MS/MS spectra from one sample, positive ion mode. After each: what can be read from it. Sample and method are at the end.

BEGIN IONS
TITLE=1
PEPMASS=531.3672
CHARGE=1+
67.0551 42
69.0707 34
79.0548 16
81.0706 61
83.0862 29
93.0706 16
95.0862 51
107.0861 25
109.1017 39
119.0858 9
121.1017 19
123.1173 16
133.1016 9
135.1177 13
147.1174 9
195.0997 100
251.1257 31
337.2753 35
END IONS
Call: Fragments with one fitting formula: 147.1174 C11H15+, 123.1173 C9H15+, 119.0858 C9H11+, 109.1017 C8H13+, 107.0861 C8H11+, 95.0862 C7H11+, 93.0706 C7H9+, 83.0862 C6H11+, 81.0706 C6H9+, 79.0548 C6H7+. Observed at 10.0 min.

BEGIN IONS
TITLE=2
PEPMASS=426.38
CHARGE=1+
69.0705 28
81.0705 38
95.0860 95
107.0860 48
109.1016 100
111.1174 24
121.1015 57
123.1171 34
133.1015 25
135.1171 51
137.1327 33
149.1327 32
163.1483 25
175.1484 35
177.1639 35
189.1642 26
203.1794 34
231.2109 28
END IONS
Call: Fragments with one fitting formula: 163.1483 C12H19+, 149.1327 C11H17+, 137.1327 C10H17+, 123.1171 C9H15+, 111.1174 C8H15+, 109.1016 C8H13+, 107.0860 C8H11+, 95.0860 C7H11+, 81.0705 C6H9+, 69.0705 C5H9+. Observed at 9.9 min.

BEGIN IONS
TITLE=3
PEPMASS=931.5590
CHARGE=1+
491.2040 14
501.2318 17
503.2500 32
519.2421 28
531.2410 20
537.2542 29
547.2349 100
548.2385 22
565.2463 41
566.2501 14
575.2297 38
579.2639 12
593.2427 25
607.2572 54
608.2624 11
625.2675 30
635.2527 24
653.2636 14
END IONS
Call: Unassigned. Observed at 9.9 min.

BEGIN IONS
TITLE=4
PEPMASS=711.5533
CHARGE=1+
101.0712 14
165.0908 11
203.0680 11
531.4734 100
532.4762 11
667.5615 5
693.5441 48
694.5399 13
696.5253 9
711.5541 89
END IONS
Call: Fragments with one fitting formula: 101.0712 C4H9N2O+. Observed at 10.1 min.

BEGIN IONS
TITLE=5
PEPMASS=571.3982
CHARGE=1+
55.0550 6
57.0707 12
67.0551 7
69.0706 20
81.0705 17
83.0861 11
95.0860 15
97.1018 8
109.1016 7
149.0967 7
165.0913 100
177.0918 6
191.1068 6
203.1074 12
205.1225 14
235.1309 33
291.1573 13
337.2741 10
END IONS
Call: Fragments with one fitting formula: 149.0967 C10H13O+, 109.1016 C8H13+, 97.1018 C7H13+, 95.0860 C7H11+, 83.0861 C6H11+, 81.0705 C6H9+, 69.0706 C5H9+. Observed at 10.0 min.

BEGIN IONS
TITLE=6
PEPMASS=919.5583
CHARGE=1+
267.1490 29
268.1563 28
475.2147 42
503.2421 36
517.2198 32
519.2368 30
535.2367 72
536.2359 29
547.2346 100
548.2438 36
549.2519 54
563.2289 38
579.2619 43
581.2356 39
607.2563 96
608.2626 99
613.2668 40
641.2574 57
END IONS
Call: Unknown. Observed at 9.9 min.

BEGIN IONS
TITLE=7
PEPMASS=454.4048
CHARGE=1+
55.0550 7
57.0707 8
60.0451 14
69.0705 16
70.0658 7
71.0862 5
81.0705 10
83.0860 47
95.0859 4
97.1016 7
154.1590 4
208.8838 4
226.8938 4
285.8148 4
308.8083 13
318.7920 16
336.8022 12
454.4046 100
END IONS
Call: Fragments with one fitting formula: 154.1590 C10H20N+, 97.1016 C7H13+, 95.0859 C7H11+, 83.0860 C6H11+, 81.0705 C6H9+, 71.0862 C5H11+, 70.0658 C4H8N+, 69.0705 C5H9+, 60.0451 C2H6NO+, 55.0550 C4H7+. Observed at 10.0 min.

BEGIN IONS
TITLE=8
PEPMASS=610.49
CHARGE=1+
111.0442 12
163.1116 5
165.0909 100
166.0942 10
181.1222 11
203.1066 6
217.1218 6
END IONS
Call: Fragments with one fitting formula: 111.0442 C6H7O2+. Observed at 10.1 min.

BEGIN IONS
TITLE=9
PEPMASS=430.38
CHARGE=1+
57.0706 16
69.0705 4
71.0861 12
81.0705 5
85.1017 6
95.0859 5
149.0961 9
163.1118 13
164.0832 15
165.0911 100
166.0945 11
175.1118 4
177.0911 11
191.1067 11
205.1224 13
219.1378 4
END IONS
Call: Fragments with one fitting formula: 163.1118 C11H15O+, 149.0961 C10H13O+, 85.1017 C6H13+, 81.0705 C6H9+, 71.0861 C5H11+, 57.0706 C4H9+. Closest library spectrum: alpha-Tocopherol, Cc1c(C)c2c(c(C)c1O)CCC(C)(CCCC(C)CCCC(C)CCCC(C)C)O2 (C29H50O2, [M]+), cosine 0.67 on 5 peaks; too weak to name it. Observed at 9.9 min.

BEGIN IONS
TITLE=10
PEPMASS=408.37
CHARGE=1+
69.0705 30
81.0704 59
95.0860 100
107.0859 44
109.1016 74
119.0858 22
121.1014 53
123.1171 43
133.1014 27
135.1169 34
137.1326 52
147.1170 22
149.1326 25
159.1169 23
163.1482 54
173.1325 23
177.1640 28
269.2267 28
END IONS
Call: Best ion formula, uncertain: C30H47+. What was isolated is the M+1 isotope of that ion. Observed at 10.0 min.

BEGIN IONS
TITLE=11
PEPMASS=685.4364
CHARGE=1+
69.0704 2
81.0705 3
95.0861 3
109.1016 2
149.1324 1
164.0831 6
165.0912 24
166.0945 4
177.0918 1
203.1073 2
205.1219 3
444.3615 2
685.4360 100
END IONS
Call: Fragments with one fitting formula: 149.1324 C11H17+, 109.1016 C8H13+, 95.0861 C7H11+, 81.0705 C6H9+, 69.0704 C5H9+. Observed at 9.9 min.

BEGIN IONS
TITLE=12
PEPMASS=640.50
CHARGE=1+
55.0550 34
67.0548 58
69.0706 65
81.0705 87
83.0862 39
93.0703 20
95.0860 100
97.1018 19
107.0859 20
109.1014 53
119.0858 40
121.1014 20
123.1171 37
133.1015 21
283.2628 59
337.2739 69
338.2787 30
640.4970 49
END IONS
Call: Fragments with one fitting formula: 123.1171 C9H15+, 119.0858 C9H11+, 109.1014 C8H13+, 107.0859 C8H11+, 97.1018 C7H13+, 95.0860 C7H11+, 93.0703 C7H9+, 83.0862 C6H11+, 81.0705 C6H9+, 69.0706 C5H9+, 67.0548 C5H7+, 55.0550 C4H7+. Observed at 10.0 min.

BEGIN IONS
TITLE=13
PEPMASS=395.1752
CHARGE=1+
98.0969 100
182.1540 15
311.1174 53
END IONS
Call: Fragments with one fitting formula: 98.0969 C6H12N+. Observed at 10.0 min.

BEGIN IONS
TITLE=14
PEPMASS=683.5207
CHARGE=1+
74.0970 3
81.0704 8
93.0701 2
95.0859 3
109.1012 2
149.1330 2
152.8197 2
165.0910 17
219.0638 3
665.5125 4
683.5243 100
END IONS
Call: Fragments with one fitting formula: 149.1330 C11H17+, 109.1012 C8H13+, 95.0859 C7H11+, 93.0701 C7H9+, 81.0704 C6H9+, 74.0970 C4H12N+. Observed at 10.1 min.

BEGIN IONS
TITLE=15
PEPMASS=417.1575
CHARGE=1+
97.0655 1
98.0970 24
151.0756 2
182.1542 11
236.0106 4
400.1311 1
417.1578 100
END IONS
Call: Fragments with one fitting formula: 98.0970 C6H12N+, 97.0655 C6H9O+. Observed at 10.0 min.

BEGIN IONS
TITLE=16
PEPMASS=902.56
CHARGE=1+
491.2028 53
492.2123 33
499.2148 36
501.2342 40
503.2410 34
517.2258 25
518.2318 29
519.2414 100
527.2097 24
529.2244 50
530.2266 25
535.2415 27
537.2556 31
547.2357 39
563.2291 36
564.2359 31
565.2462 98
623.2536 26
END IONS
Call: Unassigned. Observed at 9.9 min.

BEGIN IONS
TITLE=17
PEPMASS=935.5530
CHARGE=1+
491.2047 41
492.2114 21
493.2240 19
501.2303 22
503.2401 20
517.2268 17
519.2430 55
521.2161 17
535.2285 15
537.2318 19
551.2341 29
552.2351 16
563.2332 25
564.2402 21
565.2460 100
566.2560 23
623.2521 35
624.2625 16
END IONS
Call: Unassigned. Observed at 9.9 min.

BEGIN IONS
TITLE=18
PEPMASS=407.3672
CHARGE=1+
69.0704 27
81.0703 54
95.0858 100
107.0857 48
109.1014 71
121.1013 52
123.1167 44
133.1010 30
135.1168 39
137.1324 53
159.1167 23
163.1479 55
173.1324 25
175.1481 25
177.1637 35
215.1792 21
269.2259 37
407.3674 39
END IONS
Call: Fragments with one fitting formula: 173.1324 C13H17+, 163.1479 C12H19+, 159.1167 C12H15+, 137.1324 C10H17+, 123.1167 C9H15+, 109.1014 C8H13+, 107.0857 C8H11+, 95.0858 C7H11+, 81.0703 C6H9+, 69.0704 C5H9+. Observed at 10.0 min.

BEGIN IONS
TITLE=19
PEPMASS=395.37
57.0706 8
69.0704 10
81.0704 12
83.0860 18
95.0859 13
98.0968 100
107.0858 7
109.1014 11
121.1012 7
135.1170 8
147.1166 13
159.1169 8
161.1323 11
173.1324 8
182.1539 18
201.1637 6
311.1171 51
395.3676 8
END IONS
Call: Fragments with one fitting formula: 173.1324 C13H17+, 161.1323 C12H17+, 159.1169 C12H15+, 147.1166 C11H15+, 109.1014 C8H13+, 107.0858 C8H11+, 98.0968 C6H12N+, 95.0859 C7H11+, 83.0860 C6H11+, 81.0704 C6H9+, 69.0704 C5H9+, 57.0706 C4H9+. Observed at 10.0 min.

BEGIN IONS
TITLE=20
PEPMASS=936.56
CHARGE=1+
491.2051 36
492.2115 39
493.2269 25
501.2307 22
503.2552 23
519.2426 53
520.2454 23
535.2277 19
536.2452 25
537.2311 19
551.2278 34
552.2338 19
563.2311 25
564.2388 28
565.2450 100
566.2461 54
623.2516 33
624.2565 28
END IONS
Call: Best ion formula, uncertain: C55H75N4O9+. What was isolated is the M+1 isotope of that ion. Observed at 9.9 min.

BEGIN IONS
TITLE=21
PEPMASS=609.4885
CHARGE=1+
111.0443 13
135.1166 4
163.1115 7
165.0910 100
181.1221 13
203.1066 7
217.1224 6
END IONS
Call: Fragments with one fitting formula: 111.0443 C6H7O2+. Observed at 10.1 min.

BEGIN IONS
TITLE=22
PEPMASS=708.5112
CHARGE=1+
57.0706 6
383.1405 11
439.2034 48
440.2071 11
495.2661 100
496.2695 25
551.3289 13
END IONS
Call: Fragments with one fitting formula: 57.0706 C4H9+. Observed at 9.9 min.

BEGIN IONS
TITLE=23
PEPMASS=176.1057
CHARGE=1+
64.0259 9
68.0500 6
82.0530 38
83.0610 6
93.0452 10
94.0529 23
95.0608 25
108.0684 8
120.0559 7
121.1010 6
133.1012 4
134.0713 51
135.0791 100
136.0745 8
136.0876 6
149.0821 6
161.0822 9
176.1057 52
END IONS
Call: Fragments with one fitting formula: 161.0822 C8H9N4+, 149.0821 C7H9N4+, 134.0713 C7H8N3+, 120.0559 C6H6N3+, 68.0500 C4H6N+. Observed at 10.1 min.

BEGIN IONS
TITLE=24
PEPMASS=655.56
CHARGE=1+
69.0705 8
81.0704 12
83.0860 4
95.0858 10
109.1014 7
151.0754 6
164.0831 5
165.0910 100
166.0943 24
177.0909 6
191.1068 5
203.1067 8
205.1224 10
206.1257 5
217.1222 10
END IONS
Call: Fragments with one fitting formula: 109.1014 C8H13+, 95.0858 C7H11+, 81.0704 C6H9+, 69.0705 C5H9+. Observed at 10.1 min.

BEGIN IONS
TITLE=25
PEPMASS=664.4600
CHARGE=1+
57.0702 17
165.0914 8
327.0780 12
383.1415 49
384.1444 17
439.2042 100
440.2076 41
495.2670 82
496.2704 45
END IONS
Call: [M+H]+ of C42H63O4P, probably Tris(2,4-di-tert-butylphenyl)phosphate, CC(C)(C)c1ccc(OP(=O)(Oc2ccc(C(C)(C)C)cc2C(C)(C)C)Oc2ccc(C(C)(C)C)cc2C(C)(C)C)c(C(C)(C)C)c1. Likely class: Organic phosphoric acids and derivatives. What was isolated is the M+1 isotope of that ion. Observed at 10.0 min.

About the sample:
Sample origin: Euphorbiaceae
Mass spectrometer: Q-Exactive Plus
Preparation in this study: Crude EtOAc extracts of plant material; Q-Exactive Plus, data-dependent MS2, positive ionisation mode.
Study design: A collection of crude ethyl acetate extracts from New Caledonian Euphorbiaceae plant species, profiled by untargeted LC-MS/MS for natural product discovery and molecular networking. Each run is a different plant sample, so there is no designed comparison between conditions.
Material: plant crude extract
Setting: New Caledonia
Extract: ethyl acetate
Method: Q-Exactive Plus, ddMS2, positive mode
Study: New Caledonian Euphorbiaceae part1
Repository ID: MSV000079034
